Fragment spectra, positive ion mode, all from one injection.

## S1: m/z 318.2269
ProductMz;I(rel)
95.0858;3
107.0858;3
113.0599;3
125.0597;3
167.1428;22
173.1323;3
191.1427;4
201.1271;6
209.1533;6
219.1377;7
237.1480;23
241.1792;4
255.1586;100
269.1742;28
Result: Ion C16H32NO5+, likely [M+NH4]+ of C16H28O5; structure open. Observed at 8.9 min.

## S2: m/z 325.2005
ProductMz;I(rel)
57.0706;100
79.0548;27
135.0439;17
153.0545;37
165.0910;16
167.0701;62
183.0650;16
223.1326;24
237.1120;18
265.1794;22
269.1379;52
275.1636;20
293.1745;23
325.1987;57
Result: Precursor loses CH4O to 293.1745, C4H8 to 269.1379, C2H4O2 to 265.1794. Fragments with one fitting formula: 79.0548 C6H7+. No formula scored well. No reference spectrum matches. Observed at 9.0 min.

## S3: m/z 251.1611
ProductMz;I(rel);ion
81.0704;6;C6H9+
95.0859;9;C7H11+
107.0858;4;C8H11+
109.1014;7;C8H13+
121.1013;6;C9H13+
135.1167;3;C10H15+
173.1323;3;C13H17+
191.1063;7;
191.1428;5;C13H19O+
209.1169;17;
219.1014;4;
219.1377;5;
233.1533;4;
251.1615;100;C13H24NaO3+ (precursor)
Result: Ion C13H24NaO3+, likely [M+Na]+ of C13H24O3; structure open. This ion alone may not settle the call. Estimated probability 0.92. Observed at 9.0 min.

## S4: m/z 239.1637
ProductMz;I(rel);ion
57.0707;13;C4H9+
81.0704;22;C6H9+
95.0859;17;C7H11+
105.0702;14;C8H9+
109.0651;14;C7H9O+
119.0857;14;C9H11+
133.1012;14;C10H13+
151.1116;19;C10H15O+
161.1323;100;C12H17+
189.1272;15;C13H17O+
197.1534;25;C12H21O2+
207.1378;23;C13H19O2+
221.1533;24;C14H21O2+
239.1638;59;C14H23O3+ (precursor)
Result: Ion C14H23O3+, likely [M+H]+ of C14H22O3; structure open. Estimated probability 0.85. Observed at 9.0 min.

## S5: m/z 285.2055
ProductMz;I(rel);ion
81.0704;20;C6H9+
83.0860;15;C6H11+
85.0653;17;C5H9O+
95.0859;24;C7H11+
109.1014;16;C8H13+
123.0805;15;C8H11O+
133.1012;19;C10H13+
137.0959;19;C9H13O+
175.1479;24;C13H19+
193.1586;15;C13H21O+
221.1532;29;C14H21O2+
225.1845;15;C14H25O2+
235.1689;57;C15H23O2+
253.1794;100;C15H25O3+
Result: Ion C16H29O4+, likely [M+H]+ of C16H28O4; structure open. Estimated probability 0.86. Observed at 9.0 min.

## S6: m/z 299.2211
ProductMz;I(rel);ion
81.0704;40;C6H9+
93.0703;37;C7H9+
95.0859;49;C7H11+
107.0857;33;C8H11+
109.1014;34;C8H13+
119.0856;32;C9H11+
121.1012;46;C9H13+
133.1011;43;C10H13+
203.1793;38;C15H23+
235.1689;100;C15H23O2+
239.1428;29;
249.1845;34;C16H25O2+
253.1432;38;
267.1951;91;C16H27O3+
Result: Tentatively the lipid FA 16:2;O2 methyl ester (C17H30O4, [M+H]+). Estimated probability 0.61. Observed at 9.0 min.

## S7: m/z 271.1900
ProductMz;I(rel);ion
81.0704;8;C6H9+
93.0703;8;C7H9+
95.0859;13;C7H11+
109.1014;11;C8H13+
119.0857;16;C9H11+
133.1011;9;C10H13+
137.0960;12;C9H13O+
175.1479;39;C13H19+
185.1323;9;C14H17+
193.1585;24;C13H21O+
203.1428;14;C14H19O+
221.1533;31;C14H21O2+
239.1635;10;
257.1743;100;C14H25O4+
Result: Tentatively the lipid FA 14:2;O2 methyl ester (C15H26O4, [M+H]+). Estimated probability 0.55. Observed at 9.1 min.

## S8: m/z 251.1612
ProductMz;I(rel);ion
67.0549;4;C5H7+
81.0704;8;C6H9+
95.0859;9;C7H11+
107.0858;5;C8H11+
109.1014;8;C8H13+
121.1012;7;C9H13+
123.1169;5;C9H15+
135.1168;7;C10H15+
173.1323;4;C13H17+
191.1427;11;C13H19O+
209.1168;5;
219.1377;13;
233.1533;5;
251.1617;100;C13H24NaO3+ (precursor)
Result: Best ion formula, uncertain: C13H24NaO3+. Estimated probability 0.79. Observed at 9.1 min.

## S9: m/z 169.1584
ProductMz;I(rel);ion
57.0342;100;C3H5O+
67.0549;20;C5H7+
69.0705;19;C5H9+
71.0497;60;C4H7O+
81.0704;70;C6H9+
85.0652;22;C5H9O+
95.0859;80;C7H11+
97.1015;17;C7H13+
109.0650;51;
109.1014;64;C8H13+
123.0805;16;
123.1168;19;C9H15+
151.1479;30;C11H19+
169.1585;20;C11H21O+ (precursor)
Result: Ion C11H21O+, likely [M+H]+ of C11H20O; structure open. Estimated probability 0.86. Observed at 9.1 min.
Possible structures for C11H20O [M+H]+ (probability): 4,8-Dimethylnona-3,7-dien-2-ol, CC(C)=CCCC(C)=CC(C)O: 9%; 5,7-dimethylnon-5-en-2-one, CCC(C)C=C(C)CCC(C)=O: 7%; 6,8-dimethylnon-5-en-2-one, CC(=O)CCC=C(C)CC(C)C: 6%; 5-methyldec-5-en-2-one, CCCCC=C(C)CCC(C)=O: 6%; none of these: 72%

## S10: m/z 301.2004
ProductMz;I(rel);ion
81.0704;7;C6H9+
95.0859;9;C7H11+
107.0858;5;C8H11+
111.0443;22;C6H7O2+
121.1013;7;C9H13+
163.1479;8;C12H19+
173.1323;6;C13H17+
181.1584;40;C12H21O+
191.1428;5;C13H19O+
209.1534;15;C13H21O2+
219.1377;7;C14H19O2+
237.1481;34;C14H21O3+
255.1587;100;C14H23O4+
269.1746;5;C15H25O4+
Result: Ion C16H29O5+, likely [M+H]+ of C16H28O5; structure open. Estimated probability 0.88. Observed at 9.2 min.

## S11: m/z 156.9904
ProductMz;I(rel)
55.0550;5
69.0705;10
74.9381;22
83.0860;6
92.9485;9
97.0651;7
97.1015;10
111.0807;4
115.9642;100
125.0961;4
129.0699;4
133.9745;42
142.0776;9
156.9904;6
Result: Likely inorganic or metal-containing ion. Estimated probability 0.80. Observed at 9.2 min.

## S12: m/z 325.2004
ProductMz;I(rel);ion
57.0706;7;C4H9+
111.0443;4;C6H7O2+
115.0391;3;
153.0545;8;C8H9O3+
181.0493;5;C9H9O4+
191.1065;5;C12H15O2+
209.1170;93;C12H17O3+
219.1015;4;
237.1118;100;C13H17O4+
251.1276;4;
269.1380;26;C14H21O5+
293.1744;11;C17H25O4+
293.2104;3;
325.2001;8;C18H29O5+ (precursor)
Result: Ion C18H29O5+, likely [M+H]+ of C18H28O5; structure open. Estimated probability 0.83. Observed at 9.3 min.

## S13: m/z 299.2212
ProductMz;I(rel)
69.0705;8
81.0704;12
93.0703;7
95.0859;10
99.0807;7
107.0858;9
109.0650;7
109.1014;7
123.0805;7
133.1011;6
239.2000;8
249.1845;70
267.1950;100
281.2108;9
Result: Ion C17H31O4+, likely [M+H]+ of C17H30O4; structure open. Observed at 9.4 min.

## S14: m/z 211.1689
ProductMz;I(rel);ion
55.0550;17;C4H7+
67.0549;27;C5H7+
69.0705;32;C5H9+
71.0498;14;C4H7O+
81.0704;53;C6H9+
83.0860;53;C6H11+
93.0703;13;C7H9+
95.0859;100;C7H11+
97.1015;12;C7H13+
109.1014;67;C8H13+
123.1169;16;C9H15+
135.1167;13;C10H15+
165.1636;16;C12H21+
175.1479;11;C13H19+
Result: Likely the lipid FA 13:1;O (C13H24O3, [M+H-H2O]+). Estimated probability 0.73. Observed at 9.4 min.

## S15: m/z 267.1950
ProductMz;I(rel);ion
69.0705;19;C5H9+
81.0704;18;C6H9+
95.0859;22;C7H11+
98.9845;100;
109.1014;19;C8H13+
133.1011;21;C10H13+
137.0960;16;C9H13O+
151.1116;22;C10H15O+
189.1635;32;C14H21+
207.1741;16;C14H23O+
217.1584;16;C15H21O+
235.1689;50;C15H23O2+
249.1845;23;C16H25O2+
267.1951;62;C16H27O3+ (precursor)
Result: The ion is C16H27O3+. Estimated probability 0.99. Observed at 9.4 min.

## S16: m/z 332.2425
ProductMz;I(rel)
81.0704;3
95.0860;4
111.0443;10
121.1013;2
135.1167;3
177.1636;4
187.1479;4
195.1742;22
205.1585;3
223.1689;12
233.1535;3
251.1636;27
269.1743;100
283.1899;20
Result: Ion C17H34NO5+, likely [M+NH4]+ of C17H30O5; structure open. Observed at 9.5 min.

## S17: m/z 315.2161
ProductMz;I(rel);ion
81.0704;7;C6H9+
93.0703;5;C7H9+
95.0860;12;C7H11+
107.0859;5;C8H11+
109.1015;5;C8H13+
111.0443;24;C6H7O2+
121.1013;7;C9H13+
177.1636;7;C13H21+
187.1480;6;C14H19+
195.1742;36;C13H23O+
205.1586;5;C14H21O+
223.1690;18;C14H23O2+
251.1639;32;C15H23O3+
269.1744;100;C15H25O4+
Result: Ion C17H31O5+, likely [M+H]+ of C17H30O5; structure open. Estimated probability 0.87. Observed at 9.5 min.

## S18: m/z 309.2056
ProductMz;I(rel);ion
57.0706;14;C4H9+
85.0289;85;C4H5O2+
87.0445;11;C4H7O2+
115.0391;90;C5H7O3+
133.1012;10;C10H13+
165.0545;10;C9H9O3+
175.1116;29;C12H15O+
193.1221;17;C12H17O2+
203.1065;10;
221.1169;100;C13H17O3+
253.1431;23;C14H21O4+
277.1795;11;C17H25O3+
277.2158;12;
309.2051;23;C18H29O4+ (precursor)
Result: Ion C18H29O4+, likely [M+H]+ of C18H28O4; structure open. Estimated probability 0.82. Observed at 9.5 min.

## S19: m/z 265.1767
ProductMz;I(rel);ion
57.0706;9;C4H9+
67.0549;7;C5H7+
69.0705;6;C5H9+
81.0704;14;C6H9+
93.0703;5;C7H9+
95.0859;15;C7H11+
107.0857;6;C8H11+
109.1014;12;C8H13+
121.1013;8;C9H13+
123.1169;7;C9H15+
135.1168;8;C10H15+
149.1323;6;C11H17+
233.1533;8;
265.1779;100;C14H26NaO3+ (precursor)
Result: Best ion formula, uncertain: C14H26NaO3+. This scan alone may not settle the call. Estimated probability 0.75. Observed at 9.6 min.

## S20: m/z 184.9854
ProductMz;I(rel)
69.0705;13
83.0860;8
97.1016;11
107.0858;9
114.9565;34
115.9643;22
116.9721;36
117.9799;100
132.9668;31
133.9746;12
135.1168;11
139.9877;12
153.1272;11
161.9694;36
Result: Likely inorganic or metal-containing ion. Estimated probability 0.80. Observed at 9.6 min.

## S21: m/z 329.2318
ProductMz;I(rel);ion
67.0549;43;C5H7+
81.0704;64;C6H9+
83.0860;24;C6H11+
95.0859;80;C7H11+
107.0858;24;C8H11+
109.1014;47;C8H13+
121.1013;60;C9H13+
123.1169;25;C9H15+
135.1168;59;C10H15+
201.1636;77;C15H21+
219.1741;68;C15H23O+
247.1690;24;C16H23O2+
251.2002;100;C16H27O2+
265.1795;25;C16H25O3+
Result: Ion C18H33O5+, likely [M+H]+ of C18H32O5; structure open. Estimated probability 0.90. Observed at 9.6 min.

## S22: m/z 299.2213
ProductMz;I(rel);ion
69.0705;7;C5H9+
81.0704;8;C6H9+
83.0860;8;C6H11+
95.0859;11;C7H11+
109.1015;9;C8H13+
113.0963;8;C7H13O+
121.1013;7;C9H13+
133.1011;8;C10H13+
203.1793;13;C15H23+
221.1898;24;C15H25O+
231.1740;7;C16H23O+
249.1846;100;C16H25O2+
267.1951;12;C16H27O3+
285.2057;10;C16H29O4+
Result: Tentatively the lipid FA 16:2;O2 methyl ester (C17H30O4, [M+H]+). Estimated probability 0.54. Observed at 9.6 min.

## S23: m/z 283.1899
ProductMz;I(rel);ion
81.0704;62;C6H9+
95.0859;95;C7H11+
107.0858;51;C8H11+
109.1014;78;C8H13+
111.0443;62;C6H7O2+
121.1013;60;C9H13+
163.1479;49;C12H19+
195.1742;69;C13H23O+
209.1534;80;C13H21O2+
223.1689;54;C14H23O2+
251.1638;84;C15H23O3+
251.2003;50;
269.1743;100;
283.1899;60;C16H27O4+ (precursor)
Result: The ion is C16H27O4+. Estimated probability 1.00. Observed at 9.6 min.

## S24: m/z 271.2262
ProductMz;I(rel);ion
69.0705;56;C5H9+
81.0704;52;C6H9+
83.0860;50;C6H11+
95.0859;68;C7H11+
97.1015;47;C7H13+
109.1014;50;C8H13+
133.1011;37;C10H13+
147.1167;38;C11H15+
161.1323;82;
179.1428;38;
189.1272;34;
207.1377;100;
217.1948;45;C16H25+
271.2263;53;C16H31O3+ (precursor)
Result: Ion C16H31O3+, likely [M+H]+ of C16H30O3; structure open. Class: Fatty Acyls. This scan alone may not settle the call. Estimated probability 0.91. Observed at 9.6 min.
Possible structures for C16H30O3 [M+H]+ (probability): 5-Oxohexadecanoic acid, CCCCCCCCCCCC(=O)CCCC(=O)O: 34%; none of these: 66%

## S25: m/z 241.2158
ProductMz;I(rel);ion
57.0706;31;C4H9+
69.0705;77;C5H9+
81.0704;38;C6H9+
83.0860;48;C6H11+
95.0859;54;C7H11+
97.1016;48;C7H13+
107.0858;34;C8H11+
109.1014;47;C8H13+
111.1171;32;C8H15+
121.1013;51;C9H13+
135.1168;59;
149.1324;32;
191.1792;100;C14H23+
209.1898;66;C14H25O+
Result: Ion C15H29O2+, likely [M+H]+ of C15H28O2; structure open. Class: Fatty Acyls. Estimated probability 0.77. Observed at 9.6 min.

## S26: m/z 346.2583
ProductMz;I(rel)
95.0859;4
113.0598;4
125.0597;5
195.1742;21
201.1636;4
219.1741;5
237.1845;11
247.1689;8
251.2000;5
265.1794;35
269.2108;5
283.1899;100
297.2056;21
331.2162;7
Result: Ion C18H36NO5+, likely [M+NH4]+ of C18H32O5; structure open. Observed at 9.7 min.

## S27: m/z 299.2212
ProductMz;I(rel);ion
69.0705;7;C5H9+
81.0704;7;C6H9+
83.0860;7;C6H11+
95.0859;8;C7H11+
109.1014;7;C8H13+
133.1012;9;C10H13+
147.1167;10;C11H15+
203.1791;19;C15H23+
221.1897;22;C15H25O+
231.1740;11;C16H23O+
249.1845;100;C16H25O2+
267.1951;23;C16H27O3+
281.2107;10;
285.2060;10;C16H29O4+
Result: Tentatively the lipid FA 16:2;O2 methyl ester (C17H30O4, [M+H]+). Estimated probability 0.55. Observed at 9.7 min.

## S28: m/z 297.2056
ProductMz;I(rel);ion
57.0706;26;C4H9+
81.0704;26;C6H9+
95.0859;40;C7H11+
109.1014;38;C8H13+
121.1013;30;C9H13+
123.1169;34;C9H15+
177.1636;27;C13H21+
195.1742;73;C13H23O+
223.1690;31;C14H23O2+
237.1846;30;C15H25O2+
247.1689;30;C16H23O2+
265.1794;81;C16H25O3+
283.1900;100;C16H27O4+
297.2054;45;C17H29O4+ (precursor)
Result: Best ion formula, uncertain: C17H29O4+. Estimated probability 0.80. Observed at 9.7 min.

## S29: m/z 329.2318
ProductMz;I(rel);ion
69.0705;30;C5H9+
81.0704;55;C6H9+
83.0860;34;C6H11+
95.0859;49;C7H11+
107.0858;34;C8H11+
121.1013;72;C9H13+
123.1168;29;C9H15+
135.1167;59;C10H15+
195.1741;42;C13H23O+
219.2105;70;C16H27+
237.2209;59;C16H29O+
265.1794;49;
283.1900;100;
311.2575;35;
Result: The ion is C18H33O5+. Estimated probability 0.98. Observed at 9.7 min.

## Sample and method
Source given for the study: environmental samples
MS platform: QExactive+
Run details: material: seawater DOM extract (SPE PPL) mixed with algal extract; treatment: DOM plus medium algal extract (15 ug)
Dataset: DOM LCMS Interlab Ring Trial - Lab 9
